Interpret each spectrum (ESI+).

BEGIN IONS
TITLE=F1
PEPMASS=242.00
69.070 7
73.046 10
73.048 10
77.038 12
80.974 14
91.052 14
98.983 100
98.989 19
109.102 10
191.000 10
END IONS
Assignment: Formula: undetermined. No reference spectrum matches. Elutes at 250 s.

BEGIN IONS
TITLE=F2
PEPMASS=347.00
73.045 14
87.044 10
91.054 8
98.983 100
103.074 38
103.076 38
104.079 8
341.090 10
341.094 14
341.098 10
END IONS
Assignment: Low-mass fragments fit 91.054 C7H7+, 87.044 C4H7O2+. Formula: undetermined. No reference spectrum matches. Elutes at 251 s.

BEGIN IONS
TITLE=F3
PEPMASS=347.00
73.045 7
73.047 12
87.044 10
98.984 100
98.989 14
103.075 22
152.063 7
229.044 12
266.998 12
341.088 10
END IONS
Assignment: Low-mass fragments fit 103.075 C5H11O2+, 87.044 C4H7O2+. Formula: undetermined. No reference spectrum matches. Elutes at 252 s.

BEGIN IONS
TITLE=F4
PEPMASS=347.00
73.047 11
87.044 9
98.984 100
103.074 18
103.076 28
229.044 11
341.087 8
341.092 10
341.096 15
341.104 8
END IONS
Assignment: Low-mass fragments fit 87.044 C4H7O2+. Formula: undetermined. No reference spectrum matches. Elutes at 253 s.

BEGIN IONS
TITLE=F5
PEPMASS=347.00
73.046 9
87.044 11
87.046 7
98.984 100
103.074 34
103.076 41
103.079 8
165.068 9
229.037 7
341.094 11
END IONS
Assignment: Low-mass fragments fit 87.044 C4H7O2+. Formula: undetermined. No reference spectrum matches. Elutes at 254 s.

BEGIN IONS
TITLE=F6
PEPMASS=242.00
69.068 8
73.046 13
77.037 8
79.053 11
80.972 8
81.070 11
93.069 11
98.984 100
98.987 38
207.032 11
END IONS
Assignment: Formula: undetermined. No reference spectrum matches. Elutes at 254 s.

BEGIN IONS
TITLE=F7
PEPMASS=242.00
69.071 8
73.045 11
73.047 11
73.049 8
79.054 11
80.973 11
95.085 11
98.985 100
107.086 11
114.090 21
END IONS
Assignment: Formula: undetermined. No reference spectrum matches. Elutes at 255 s.

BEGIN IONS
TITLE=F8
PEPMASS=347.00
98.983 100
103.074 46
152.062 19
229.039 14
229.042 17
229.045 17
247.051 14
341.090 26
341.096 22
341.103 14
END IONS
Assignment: Formula: undetermined. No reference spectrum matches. Elutes at 256 s.

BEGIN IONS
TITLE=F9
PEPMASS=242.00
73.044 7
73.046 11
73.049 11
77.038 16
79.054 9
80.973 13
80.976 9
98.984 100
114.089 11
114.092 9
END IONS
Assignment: Formula: undetermined. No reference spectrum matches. Elutes at 256 s.

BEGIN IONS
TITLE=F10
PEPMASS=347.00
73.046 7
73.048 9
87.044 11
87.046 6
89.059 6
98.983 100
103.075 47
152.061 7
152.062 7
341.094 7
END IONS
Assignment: Low-mass fragments fit 103.075 C5H11O2+, 87.044 C4H7O2+. Formula: undetermined. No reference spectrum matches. Elutes at 258 s.

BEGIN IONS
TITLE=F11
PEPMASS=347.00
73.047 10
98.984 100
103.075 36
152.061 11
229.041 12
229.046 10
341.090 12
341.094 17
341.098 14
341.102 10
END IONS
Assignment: Low-mass fragments fit 103.075 C5H11O2+. Formula: undetermined. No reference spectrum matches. Elutes at 258 s.

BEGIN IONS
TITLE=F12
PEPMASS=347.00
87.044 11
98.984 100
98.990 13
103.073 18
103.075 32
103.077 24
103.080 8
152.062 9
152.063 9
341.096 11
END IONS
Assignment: Low-mass fragments fit 103.075 C5H11O2+, 87.044 C4H7O2+. Formula: undetermined. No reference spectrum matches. Elutes at 259 s.

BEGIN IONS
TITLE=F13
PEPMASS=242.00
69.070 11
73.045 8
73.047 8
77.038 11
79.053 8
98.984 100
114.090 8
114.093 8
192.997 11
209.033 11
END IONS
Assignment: Formula: undetermined. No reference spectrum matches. Elutes at 259 s.

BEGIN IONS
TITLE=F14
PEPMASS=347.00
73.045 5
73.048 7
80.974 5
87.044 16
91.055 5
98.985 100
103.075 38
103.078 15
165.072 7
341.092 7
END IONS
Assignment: Low-mass fragments fit 103.075 C5H11O2+, 87.044 C4H7O2+. Formula: undetermined. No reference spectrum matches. Elutes at 260 s.

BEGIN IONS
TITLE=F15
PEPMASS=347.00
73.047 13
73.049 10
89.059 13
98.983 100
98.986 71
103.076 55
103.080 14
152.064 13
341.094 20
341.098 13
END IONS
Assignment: Low-mass fragments fit 89.059 C4H9O2+. Formula: undetermined. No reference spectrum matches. Elutes at 261 s.

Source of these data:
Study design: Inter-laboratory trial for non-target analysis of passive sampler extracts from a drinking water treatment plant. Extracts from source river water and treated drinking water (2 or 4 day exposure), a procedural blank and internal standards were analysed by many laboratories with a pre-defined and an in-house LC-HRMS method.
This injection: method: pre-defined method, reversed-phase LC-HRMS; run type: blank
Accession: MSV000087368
